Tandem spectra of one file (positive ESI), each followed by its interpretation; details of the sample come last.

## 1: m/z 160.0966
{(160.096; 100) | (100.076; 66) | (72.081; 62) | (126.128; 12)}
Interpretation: Ion C7H14NO3+, likely [M+H]+ of C7H13NO3; structure open. Elutes at 484 s. Energy setting: 50.
Peaks: 72.081 C4H10N+ (C3H4O3 lost); 100.076 C5H10NO+ (C2H4O2 lost); 160.096 C7H14NO3+ precursor

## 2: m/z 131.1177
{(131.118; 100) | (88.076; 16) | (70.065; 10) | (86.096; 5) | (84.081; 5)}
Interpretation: Ion C6H15N2O+, likely [M+H]+ of C6H14N2O; structure open. Elutes at 483 s. Energy setting: 50.
Structure candidates for C6H14N2O [M+H]+, most likely first: 1-Piperazineethanol, OCCN1CCNCC1: 13%; none of these: 87%
Peaks: 70.065 C4H8N+ (C2H7NO lost); 84.081 C5H10N+ (CH5NO lost); 86.096 C5H12N+ (CH3NO lost); 88.076 C4H10NO+ (C2H5N lost); 131.118 C6H15N2O+ precursor

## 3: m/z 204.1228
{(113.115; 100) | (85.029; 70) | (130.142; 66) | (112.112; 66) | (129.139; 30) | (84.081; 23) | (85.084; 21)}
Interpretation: Ion formula C9H18NO4+; adduct and structure open. Much of the strong signal is not assigned to this ion. The spectrum may be mixed. Elutes at 484 s. Energy setting: 50.

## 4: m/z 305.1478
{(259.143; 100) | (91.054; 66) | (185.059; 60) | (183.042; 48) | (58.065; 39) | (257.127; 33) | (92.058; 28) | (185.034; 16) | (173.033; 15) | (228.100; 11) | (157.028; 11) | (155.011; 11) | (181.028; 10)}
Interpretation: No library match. No confident formula. Mass differences fit CH2O2 to 259.143. Small ions: 91.054 C7H7+, 58.065 C3H8N+. Commonly read as 91.054 (benzyl or tropylium), though other structures fit. Elutes at 482 s. Energy setting: 50.

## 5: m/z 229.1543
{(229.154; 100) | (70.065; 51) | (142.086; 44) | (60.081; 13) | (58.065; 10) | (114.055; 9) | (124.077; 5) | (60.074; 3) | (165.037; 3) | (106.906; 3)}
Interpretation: [M]+ of C11H21N2O3; best candidate, uncertain: Tmap, CC(C(=O)N1CCCC1C(=O)[O-])[N+](C)(C)C. Likely class: Carboxylic acids and derivatives. Elutes at 482 s. Energy setting: 50.
Structure candidates for C11H20N2O3 [M]+, most likely first: Tmap, CC(C(=O)N1CCCC1C(=O)[O-])[N+](C)(C)C: 70%; none of these: 30%
Peaks: 58.065 C3H8N+; 60.081 C3H10N+; 70.065 C4H8N+; 114.055 C5H8NO2+; 142.086 C7H12NO2+ (C4H9NO lost); 229.154 C11H21N2O3+ precursor

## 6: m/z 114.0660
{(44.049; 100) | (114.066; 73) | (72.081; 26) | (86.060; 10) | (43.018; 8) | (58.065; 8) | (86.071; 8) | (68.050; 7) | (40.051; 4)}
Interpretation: [M+H]+ of C4H7N3O, probably Creatinine, CN1CC(=O)NC1=N. Likely class: Carboxylic acids and derivatives. Elutes at 484 s. Energy setting: 50.
Structure candidates for C4H7N3O [M+H]+, most likely first: Creatinine, CN1CC(=O)NC1=N: 87%; none of these: 13%
Peaks: 43.018 C2H3O+ (C2H5N3 lost); 44.049 C2H6N+ (C2H2N2O lost); 58.065 C3H8N+ (CN2O lost); 86.071 C3H8N3+ (CO lost); 114.066 C4H8N3O+ precursor

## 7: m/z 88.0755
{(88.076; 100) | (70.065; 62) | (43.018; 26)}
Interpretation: Ion C4H10NO+, likely [M+H]+ of C4H9NO; structure open. Elutes at 484 s. Energy setting: 50.
Structure candidates for C4H9NO [M+H]+, most likely first: Dimethylacetamide, CC(=O)N(C)C: 12%; 3-aminobutan-2-one, CC(=O)C(C)N: 7%; pyrrolidin-3-ol, OC1CCNC1: 4%; 2-(1-Aziridinyl)ethanol, OCCN1CC1: 3%; none of these: 74%
Peaks: 43.018 C2H3O+ (C2H7N lost); 70.065 C4H8N+ (H2O lost); 88.076 C4H10NO+ precursor

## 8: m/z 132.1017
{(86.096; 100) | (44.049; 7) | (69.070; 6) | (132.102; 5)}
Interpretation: [M+H]+ of C6H13NO2; probably Leucine, CC(C)CC(N)C(=O)O or a near isomer. Likely class: Carboxylic acids and derivatives. Elutes at 485 s. Energy setting: 50.
Structure candidates for C6H13NO2 [M+H]+, most likely first: Leucine, CC(C)CC(N)C(=O)O: 82%; none of these: 18%
Peaks: 44.049 C2H6N+ (C4H8O2 lost); 69.070 C5H9+ (CH5NO2 lost); 86.096 C5H12N+ (CH2O2 lost); 132.102 C6H14NO2+ precursor

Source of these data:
Species: Homo sapiens (uninfected)
Instrument: Thermo Orbitrap Exploris 240
Sample: treatment: vehicle (DMSO); time: 12 h; health: uninfected; material: red blood cells; chromatography: HILIC; Atlantis Premier BEH Z-HILIC (100 x 2.1mm, 1.7um)
Project: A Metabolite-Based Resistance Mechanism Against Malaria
